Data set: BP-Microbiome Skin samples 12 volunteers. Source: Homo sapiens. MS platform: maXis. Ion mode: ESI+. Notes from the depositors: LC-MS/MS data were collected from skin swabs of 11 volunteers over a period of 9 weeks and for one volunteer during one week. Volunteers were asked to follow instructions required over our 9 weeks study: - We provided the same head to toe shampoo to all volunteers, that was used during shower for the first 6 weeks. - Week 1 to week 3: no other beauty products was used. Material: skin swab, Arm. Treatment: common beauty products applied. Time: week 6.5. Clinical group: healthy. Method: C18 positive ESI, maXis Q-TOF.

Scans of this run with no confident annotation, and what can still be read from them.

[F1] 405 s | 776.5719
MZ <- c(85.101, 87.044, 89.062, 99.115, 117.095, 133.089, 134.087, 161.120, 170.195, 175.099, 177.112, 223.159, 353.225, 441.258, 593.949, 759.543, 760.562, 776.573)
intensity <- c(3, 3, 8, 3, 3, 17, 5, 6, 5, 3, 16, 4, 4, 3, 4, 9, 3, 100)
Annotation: Ion formula probably C38H82NO14+.

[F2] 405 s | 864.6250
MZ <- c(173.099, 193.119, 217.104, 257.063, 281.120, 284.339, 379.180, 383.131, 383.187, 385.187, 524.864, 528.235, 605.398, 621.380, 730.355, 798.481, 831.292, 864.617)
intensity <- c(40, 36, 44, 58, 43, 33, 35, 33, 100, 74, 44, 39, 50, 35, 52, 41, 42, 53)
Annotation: Ion formula probably C42H90NO16+. A better scan would help confirm this. Some main peaks are unassigned, so the spectrum may be mixed.

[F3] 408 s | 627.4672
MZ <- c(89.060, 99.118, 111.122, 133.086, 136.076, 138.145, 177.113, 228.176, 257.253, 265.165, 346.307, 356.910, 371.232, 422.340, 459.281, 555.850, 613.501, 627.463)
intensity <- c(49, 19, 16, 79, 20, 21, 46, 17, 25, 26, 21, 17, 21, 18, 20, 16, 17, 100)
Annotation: [M+H]+ of C32H66O11; probably CCCCCCCCCCCCOCCOCCOCCOCCOCCOCCOCCOCCOCCOCCO or a near isomer.

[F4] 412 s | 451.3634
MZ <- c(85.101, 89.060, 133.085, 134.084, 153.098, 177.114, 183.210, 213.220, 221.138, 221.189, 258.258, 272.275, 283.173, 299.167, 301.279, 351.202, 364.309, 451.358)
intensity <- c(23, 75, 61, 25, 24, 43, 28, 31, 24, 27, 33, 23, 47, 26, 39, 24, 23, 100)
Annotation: Ion formula probably C24H51O7+. Some main peaks are unassigned, so the spectrum may be mixed.

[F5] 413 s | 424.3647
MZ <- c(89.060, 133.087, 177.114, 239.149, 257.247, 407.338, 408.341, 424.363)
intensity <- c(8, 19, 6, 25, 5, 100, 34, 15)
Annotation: [M+NH4]+ of C22H46O6; probably Laureth-5, CCCCCCCCCCCCOCCOCCOCCOCCOCCO or a near isomer. Class: Organooxygen compounds. Confidence 0.79.
Fragment ions: 424.363: C22H50NO6+ (precursor); 407.338: C22H47O6+ (NH3 lost); 239.149: C10H23O6+ (C12H27N lost)
Ranked candidates for C22H46O6 [M+NH4]+: Laureth-5, CCCCCCCCCCCCOCCOCCOCCOCCOCCO: 0.79; CCCCCCCCC(C)CCOCCOCCOCCOCCOCCO: 0.03; something else: 0.18

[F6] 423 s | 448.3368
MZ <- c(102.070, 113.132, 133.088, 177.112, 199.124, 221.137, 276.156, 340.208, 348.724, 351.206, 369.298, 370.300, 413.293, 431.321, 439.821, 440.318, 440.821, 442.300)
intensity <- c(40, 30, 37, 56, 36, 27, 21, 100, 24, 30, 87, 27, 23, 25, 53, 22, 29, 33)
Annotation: Low-mass fragments fit 113.132 C8H17+.

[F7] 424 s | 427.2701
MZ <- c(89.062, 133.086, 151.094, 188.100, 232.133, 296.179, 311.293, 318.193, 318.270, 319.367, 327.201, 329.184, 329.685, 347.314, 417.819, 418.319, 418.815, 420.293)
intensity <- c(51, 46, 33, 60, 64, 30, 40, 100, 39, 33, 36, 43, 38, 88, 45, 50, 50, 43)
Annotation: Mass differences fit SO3 to 347.314.

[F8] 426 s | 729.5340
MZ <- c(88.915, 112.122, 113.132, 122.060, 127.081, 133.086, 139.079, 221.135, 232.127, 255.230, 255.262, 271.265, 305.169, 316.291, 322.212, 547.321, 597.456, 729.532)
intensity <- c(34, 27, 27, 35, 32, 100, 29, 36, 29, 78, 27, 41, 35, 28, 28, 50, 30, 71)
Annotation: Ion formula probably C37H77O13+. This ion alone may not settle the call. Some main peaks are unassigned, so the spectrum may be mixed.

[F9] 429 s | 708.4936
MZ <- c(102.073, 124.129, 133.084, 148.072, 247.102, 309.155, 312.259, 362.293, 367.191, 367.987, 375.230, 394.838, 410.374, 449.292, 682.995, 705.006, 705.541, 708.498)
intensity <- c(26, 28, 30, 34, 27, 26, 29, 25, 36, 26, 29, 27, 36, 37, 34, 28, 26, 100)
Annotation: Ion formula probably C34H71NNaO12+. This ion alone may not settle the call.

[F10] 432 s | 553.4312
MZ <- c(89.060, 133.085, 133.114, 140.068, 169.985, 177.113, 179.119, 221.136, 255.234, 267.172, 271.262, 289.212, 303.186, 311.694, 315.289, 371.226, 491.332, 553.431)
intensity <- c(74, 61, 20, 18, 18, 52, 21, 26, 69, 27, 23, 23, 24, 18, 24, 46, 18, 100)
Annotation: Ion formula probably C29H61O9+.

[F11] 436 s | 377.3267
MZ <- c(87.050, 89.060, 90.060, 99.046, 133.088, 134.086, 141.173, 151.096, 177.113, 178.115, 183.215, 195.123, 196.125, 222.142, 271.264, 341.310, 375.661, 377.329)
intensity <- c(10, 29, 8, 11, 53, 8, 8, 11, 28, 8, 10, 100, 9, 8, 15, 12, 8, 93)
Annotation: C21H45O5+; most likely C21H44O5 as [M+H]+. No structure assigned. A better scan would help confirm this. Confidence 0.83.
Fragment ions: 377.329: C21H45O5+ (precursor); 271.264: C17H35O2+ (C4H10O3 lost); 195.123: C8H19O5+ (C13H26 lost); 151.096: C6H15O4+
Ranked candidates for C21H44O5 [M+H]+: 2-[2-[2-(2-tridecoxyethoxy)ethoxy]ethoxy]ethanol, CCCCCCCCCCCCCOCCOCCOCCOCCO: 0.31; 1-[2-[2-[2-(2-pentoxyethoxy)ethoxy]ethoxy]ethoxy]octane, CCCCCCCCOCCOCCOCCOCCOCCCCC: 0.05; 2-[2-[2-(2-tridecan-5-yloxyethoxy)ethoxy]ethoxy]ethanol, CCCCCCCCC(CCCC)OCCOCCOCCOCCO: 0.05; 2-[2-[2-(2-tridecan-6-yloxyethoxy)ethoxy]ethoxy]ethanol, CCCCCCCC(CCCCC)OCCOCCOCCOCCO: 0.05; 1-[2-[2-[2-(2-hexoxyethoxy)ethoxy]ethoxy]ethoxy]heptane, CCCCCCCOCCOCCOCCOCCOCCCCCC: 0.04; something else: 0.50

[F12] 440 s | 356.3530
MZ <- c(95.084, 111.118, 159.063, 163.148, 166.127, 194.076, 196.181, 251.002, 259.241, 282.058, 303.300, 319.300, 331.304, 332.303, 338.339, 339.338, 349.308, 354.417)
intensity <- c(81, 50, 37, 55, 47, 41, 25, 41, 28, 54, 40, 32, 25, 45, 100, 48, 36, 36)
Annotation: Ion formula probably C22H46NO2+.

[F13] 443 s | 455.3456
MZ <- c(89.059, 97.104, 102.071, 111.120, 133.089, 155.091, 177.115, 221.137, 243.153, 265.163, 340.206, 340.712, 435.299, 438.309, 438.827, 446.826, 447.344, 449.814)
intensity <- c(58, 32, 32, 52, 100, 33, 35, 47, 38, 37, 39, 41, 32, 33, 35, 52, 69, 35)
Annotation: Low-mass fragments fit 89.059 C4H9O2+. Often a marker: 89.059 (polyethylene glycol unit); isomers are possible.

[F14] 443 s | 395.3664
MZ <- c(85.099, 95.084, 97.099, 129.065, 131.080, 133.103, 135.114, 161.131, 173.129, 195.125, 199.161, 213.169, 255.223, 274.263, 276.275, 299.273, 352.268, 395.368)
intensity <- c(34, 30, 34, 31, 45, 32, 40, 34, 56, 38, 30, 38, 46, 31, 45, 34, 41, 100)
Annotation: Ion formula probably C29H47+. A better scan would help confirm this. Some main peaks are unassigned, so the spectrum may be mixed.

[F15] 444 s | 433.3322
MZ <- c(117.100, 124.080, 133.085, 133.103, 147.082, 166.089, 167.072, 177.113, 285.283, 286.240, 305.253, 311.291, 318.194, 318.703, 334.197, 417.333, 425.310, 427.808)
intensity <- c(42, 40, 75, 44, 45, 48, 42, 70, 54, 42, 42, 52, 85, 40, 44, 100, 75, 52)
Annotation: Ion formula probably C27H45O4+. The call may need more than this one scan. Some main peaks are unassigned, so the spectrum may be mixed.

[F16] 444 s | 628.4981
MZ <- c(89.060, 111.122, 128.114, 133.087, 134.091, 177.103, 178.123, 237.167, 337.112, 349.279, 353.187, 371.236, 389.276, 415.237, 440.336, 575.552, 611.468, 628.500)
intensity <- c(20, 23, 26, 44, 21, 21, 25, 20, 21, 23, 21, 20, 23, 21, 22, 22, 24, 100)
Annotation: Ion formula probably C32H70NO10+. A better scan would help confirm this.

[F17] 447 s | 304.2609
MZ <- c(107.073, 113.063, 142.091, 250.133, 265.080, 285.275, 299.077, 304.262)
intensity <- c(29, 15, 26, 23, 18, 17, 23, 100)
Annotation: The ion is C18H35NNaO+. This ion alone may not settle the call.

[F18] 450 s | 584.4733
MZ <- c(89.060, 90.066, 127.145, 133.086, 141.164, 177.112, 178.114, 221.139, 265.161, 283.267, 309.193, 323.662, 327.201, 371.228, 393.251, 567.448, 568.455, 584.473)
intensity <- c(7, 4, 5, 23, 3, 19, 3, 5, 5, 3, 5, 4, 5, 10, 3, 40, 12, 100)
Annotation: C30H66NO9+; most likely C30H62O9 as [M+NH4]+. No structure assigned. Class: Organooxygen compounds. Confidence 0.89.
Fragment ions: 584.473: C30H66NO9+ (precursor); 567.448: C30H63O9+ (NH3 lost); 371.228: C16H35O9+; 327.201: C14H31O8+; 221.139: C10H21O5+; 177.112: C8H17O4+; 141.164: C10H21+; 133.086: C6H13O3+; 89.060: C4H9O2+
Ranked candidates for C30H62O9 [M+NH4]+: CCCCCCCCCCCCCCOCCOCCOCCOCCOCCOCCOCCOCCO: 0.51; something else: 0.49

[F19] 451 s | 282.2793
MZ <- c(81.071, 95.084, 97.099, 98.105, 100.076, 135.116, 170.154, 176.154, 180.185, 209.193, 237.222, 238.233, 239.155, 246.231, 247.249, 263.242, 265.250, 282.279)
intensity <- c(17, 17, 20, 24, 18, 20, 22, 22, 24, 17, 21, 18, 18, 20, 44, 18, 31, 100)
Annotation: Ion formula probably C18H36NO+. Some main peaks are unassigned, so the spectrum may be mixed.

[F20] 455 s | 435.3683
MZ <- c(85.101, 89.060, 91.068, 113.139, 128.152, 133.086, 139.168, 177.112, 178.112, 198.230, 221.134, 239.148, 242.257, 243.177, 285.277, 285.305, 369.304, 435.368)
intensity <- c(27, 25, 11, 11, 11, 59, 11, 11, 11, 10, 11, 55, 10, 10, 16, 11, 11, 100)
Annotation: C24H51O6+; most likely C24H50O6 as [M+H]+. No structure assigned.

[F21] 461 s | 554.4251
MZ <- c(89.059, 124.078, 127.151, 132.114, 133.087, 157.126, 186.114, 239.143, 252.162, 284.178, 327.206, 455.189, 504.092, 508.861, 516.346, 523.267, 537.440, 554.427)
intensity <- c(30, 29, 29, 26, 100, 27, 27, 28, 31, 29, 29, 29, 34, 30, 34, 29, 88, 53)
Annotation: Low-mass fragments fit 132.114 C5H14N3O+, 89.059 C4H9O2+. Often a marker: 89.059 (polyethylene glycol unit); isomers are possible.

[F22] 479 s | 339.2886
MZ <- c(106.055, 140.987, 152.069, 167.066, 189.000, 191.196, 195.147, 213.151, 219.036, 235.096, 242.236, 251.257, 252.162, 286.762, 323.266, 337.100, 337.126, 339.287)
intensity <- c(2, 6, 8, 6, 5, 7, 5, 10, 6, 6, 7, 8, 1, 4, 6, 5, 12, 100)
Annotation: Ion formula probably C19H40NaO3+. This ion alone may not settle the call.

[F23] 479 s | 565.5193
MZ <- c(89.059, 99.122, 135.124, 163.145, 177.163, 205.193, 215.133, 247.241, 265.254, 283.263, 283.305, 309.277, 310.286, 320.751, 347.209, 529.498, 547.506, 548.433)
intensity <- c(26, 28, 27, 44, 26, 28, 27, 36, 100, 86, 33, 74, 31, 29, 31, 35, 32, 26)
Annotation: Ion formula probably C36H69O4+. Some main peaks are unassigned, so the spectrum may be mixed.

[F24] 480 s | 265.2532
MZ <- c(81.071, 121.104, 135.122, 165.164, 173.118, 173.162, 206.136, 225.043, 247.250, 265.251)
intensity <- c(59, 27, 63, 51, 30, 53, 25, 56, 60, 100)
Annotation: The ion is C18H33O+. A better scan would help confirm this. Some main peaks are unassigned, so the spectrum may be mixed.

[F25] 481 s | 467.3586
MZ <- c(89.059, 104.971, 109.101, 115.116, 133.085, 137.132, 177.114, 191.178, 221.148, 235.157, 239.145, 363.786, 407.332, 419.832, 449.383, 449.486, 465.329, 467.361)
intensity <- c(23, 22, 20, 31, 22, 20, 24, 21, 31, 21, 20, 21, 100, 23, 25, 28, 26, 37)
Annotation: Low-mass fragments fit 89.059 C4H9O2+. Often a marker: 89.059 (polyethylene glycol unit); isomers are possible.
